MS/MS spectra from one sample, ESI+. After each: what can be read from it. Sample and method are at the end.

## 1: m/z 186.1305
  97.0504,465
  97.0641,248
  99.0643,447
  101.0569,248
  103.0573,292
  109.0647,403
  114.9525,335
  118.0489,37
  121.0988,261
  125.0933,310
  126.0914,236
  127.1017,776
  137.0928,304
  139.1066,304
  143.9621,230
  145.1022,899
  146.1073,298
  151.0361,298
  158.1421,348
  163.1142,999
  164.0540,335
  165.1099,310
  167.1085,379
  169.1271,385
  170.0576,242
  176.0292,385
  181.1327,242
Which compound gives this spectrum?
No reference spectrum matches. Formula: undetermined. By mass alone: 145.1022 C11H13+. tR 3.8 min.

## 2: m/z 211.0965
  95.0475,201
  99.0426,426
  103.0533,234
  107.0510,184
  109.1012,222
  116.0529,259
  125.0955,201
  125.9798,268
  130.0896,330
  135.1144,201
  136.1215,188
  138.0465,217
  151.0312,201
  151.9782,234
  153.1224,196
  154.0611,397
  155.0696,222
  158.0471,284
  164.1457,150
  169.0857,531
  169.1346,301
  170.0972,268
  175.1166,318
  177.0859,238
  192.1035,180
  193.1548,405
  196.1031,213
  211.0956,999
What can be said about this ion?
The ion is C11H15O4+. Much of the strong signal is not assigned to this ion. tR 3.8 min.

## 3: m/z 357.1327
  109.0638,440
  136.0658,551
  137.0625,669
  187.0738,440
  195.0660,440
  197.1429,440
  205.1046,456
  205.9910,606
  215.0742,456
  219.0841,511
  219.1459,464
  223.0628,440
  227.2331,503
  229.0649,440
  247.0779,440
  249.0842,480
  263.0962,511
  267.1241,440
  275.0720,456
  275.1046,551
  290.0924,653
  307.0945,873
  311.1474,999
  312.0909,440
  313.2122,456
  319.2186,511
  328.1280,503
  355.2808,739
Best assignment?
Tentative composition C20H21O6+. This scan alone may not settle the call. Much of the strong signal is not assigned to this ion. tR 3.8 min.

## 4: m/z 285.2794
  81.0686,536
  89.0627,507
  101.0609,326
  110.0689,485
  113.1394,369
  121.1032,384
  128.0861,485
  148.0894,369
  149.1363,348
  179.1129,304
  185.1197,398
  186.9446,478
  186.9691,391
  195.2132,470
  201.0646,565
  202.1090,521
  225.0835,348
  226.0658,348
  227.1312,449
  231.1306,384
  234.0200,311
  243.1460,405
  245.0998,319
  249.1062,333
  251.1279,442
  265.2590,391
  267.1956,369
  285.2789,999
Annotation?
Tentative composition C18H37O2+. Much of the strong signal is not assigned to this ion. tR 3.8 min.

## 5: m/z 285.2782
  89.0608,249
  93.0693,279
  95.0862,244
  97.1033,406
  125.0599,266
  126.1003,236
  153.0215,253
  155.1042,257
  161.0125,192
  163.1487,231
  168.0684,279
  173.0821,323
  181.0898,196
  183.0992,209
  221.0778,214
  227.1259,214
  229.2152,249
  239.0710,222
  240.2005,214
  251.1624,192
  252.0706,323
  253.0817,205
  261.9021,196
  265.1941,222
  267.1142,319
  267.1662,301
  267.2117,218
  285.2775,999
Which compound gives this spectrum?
Tentative composition C18H37O2+. This scan alone may not settle the call. Much of the strong signal is not assigned to this ion. tR 3.8 min.

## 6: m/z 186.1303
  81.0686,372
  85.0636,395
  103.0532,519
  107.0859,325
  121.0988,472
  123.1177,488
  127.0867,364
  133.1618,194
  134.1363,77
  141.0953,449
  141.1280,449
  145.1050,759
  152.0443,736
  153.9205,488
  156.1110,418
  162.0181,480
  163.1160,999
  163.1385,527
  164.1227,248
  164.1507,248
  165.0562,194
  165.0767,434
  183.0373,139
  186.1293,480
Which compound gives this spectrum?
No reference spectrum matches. Formula: undetermined. By mass alone: 123.1177 C9H15+. tR 3.8 min.

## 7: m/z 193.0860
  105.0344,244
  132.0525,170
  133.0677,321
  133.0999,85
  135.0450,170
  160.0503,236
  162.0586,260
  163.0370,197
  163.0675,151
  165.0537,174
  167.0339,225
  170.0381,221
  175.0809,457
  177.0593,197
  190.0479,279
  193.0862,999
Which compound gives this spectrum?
Tentative composition C11H13O3+. Much of the strong signal is not assigned to this ion. tR 3.8 min.

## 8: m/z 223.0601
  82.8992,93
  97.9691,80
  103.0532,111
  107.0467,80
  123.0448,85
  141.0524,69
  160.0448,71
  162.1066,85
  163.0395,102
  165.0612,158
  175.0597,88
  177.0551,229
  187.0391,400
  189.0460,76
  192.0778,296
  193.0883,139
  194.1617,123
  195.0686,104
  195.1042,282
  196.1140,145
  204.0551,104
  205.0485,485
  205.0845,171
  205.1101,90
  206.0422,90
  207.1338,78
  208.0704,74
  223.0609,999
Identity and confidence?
C11H11O5+; most likely C11H10O5 as [M+H]+. No structure assigned. tR 3.8 min.

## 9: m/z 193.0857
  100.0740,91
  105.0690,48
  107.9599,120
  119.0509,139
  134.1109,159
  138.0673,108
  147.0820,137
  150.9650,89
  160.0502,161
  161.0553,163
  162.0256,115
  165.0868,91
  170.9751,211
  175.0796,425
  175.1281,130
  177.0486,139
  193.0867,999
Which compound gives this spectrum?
Tentative composition C11H13O3+. Much of the strong signal is not assigned to this ion. tR 3.9 min.

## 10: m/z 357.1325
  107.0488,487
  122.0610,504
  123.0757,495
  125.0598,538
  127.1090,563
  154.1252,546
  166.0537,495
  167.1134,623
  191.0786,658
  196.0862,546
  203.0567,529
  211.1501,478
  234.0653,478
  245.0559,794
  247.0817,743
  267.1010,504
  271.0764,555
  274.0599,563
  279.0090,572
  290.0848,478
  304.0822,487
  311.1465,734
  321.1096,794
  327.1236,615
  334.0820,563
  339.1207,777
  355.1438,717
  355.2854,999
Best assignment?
Tentative composition C20H21O6+. This scan alone may not settle the call. Much of the strong signal is not assigned to this ion. tR 3.9 min.

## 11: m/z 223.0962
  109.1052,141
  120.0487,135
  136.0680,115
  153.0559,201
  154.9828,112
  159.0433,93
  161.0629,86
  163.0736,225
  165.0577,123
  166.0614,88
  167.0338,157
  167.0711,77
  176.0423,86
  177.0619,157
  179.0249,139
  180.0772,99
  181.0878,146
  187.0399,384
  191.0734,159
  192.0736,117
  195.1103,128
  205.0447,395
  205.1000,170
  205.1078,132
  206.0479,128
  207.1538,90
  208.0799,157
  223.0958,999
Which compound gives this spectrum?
Tentative composition C12H15O4+. Much of the strong signal is not assigned to this ion. tR 3.9 min.

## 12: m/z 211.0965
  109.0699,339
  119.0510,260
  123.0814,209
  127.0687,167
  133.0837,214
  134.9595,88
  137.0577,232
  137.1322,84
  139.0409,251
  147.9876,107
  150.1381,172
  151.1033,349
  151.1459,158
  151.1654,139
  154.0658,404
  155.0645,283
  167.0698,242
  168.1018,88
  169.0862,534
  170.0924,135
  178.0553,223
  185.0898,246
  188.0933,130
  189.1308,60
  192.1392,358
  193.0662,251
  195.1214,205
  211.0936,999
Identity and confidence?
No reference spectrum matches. Formula: undetermined. Precursor loses C2H2O to 169.0862. By mass alone: 123.0814 C8H11O+. tR 3.9 min.

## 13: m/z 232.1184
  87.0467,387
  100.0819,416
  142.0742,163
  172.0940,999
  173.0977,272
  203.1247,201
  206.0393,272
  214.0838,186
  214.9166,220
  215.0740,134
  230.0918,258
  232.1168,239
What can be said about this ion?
Tentative composition C10H18NO5+. This scan alone may not settle the call. Much of the strong signal is not assigned to this ion. tR 3.9 min.

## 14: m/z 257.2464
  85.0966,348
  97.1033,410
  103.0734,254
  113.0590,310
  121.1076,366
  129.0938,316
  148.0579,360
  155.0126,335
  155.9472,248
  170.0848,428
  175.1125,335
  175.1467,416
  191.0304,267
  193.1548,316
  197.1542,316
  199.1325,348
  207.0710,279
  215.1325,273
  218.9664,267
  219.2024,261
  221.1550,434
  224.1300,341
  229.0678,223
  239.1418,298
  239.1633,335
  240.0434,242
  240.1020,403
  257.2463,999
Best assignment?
Tentative composition C16H33O2+. This scan alone may not settle the call. Much of the strong signal is not assigned to this ion. tR 3.9 min.

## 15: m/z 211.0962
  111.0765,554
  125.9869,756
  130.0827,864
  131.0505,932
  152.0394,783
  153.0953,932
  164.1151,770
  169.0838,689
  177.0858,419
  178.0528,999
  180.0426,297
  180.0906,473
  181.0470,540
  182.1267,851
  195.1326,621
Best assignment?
Tentative composition C11H15O4+. This scan alone may not settle the call. Much of the strong signal is not assigned to this ion. tR 3.9 min.

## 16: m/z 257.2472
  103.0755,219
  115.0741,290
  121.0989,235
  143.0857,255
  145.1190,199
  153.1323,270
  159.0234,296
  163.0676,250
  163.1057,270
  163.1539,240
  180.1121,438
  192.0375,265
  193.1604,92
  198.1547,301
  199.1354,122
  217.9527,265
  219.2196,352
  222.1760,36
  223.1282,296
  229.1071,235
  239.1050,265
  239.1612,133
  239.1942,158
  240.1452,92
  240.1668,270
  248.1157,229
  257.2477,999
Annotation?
Tentative composition C16H33O2+. This scan alone may not settle the call. Much of the strong signal is not assigned to this ion. tR 3.9 min.

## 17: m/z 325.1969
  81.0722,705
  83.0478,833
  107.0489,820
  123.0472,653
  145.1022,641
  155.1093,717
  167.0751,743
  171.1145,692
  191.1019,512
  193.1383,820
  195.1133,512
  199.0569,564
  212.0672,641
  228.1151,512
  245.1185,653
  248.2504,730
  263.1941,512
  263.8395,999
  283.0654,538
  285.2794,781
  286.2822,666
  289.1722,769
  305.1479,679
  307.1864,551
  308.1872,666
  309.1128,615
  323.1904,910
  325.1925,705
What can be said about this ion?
Tentative composition C16H30NaO5+. This scan alone may not settle the call. Much of the strong signal is not assigned to this ion. tR 3.9 min.

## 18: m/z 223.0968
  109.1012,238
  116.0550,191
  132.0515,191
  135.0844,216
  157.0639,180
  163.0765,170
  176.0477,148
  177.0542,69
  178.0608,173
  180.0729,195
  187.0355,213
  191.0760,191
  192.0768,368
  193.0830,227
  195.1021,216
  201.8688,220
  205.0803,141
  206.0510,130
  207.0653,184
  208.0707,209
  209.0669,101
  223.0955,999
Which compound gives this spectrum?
The ion is C12H15O4+. tR 4.0 min.

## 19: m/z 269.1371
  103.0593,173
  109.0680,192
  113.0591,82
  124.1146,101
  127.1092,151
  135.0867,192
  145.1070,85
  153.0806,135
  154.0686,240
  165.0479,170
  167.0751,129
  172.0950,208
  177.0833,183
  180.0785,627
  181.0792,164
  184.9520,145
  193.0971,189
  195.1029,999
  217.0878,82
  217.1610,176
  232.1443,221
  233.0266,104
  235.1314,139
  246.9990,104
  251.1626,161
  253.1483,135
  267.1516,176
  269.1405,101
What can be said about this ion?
Tentative composition C14H21O5+. This scan alone may not settle the call. Much of the strong signal is not assigned to this ion. tR 4.0 min.

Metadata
Sample origin: Homo sapiens
Acquired on: maXis
Preparation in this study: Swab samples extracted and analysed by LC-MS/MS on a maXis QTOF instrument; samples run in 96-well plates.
Material: skin of right hand
Title: Amazon skin and environmental samples
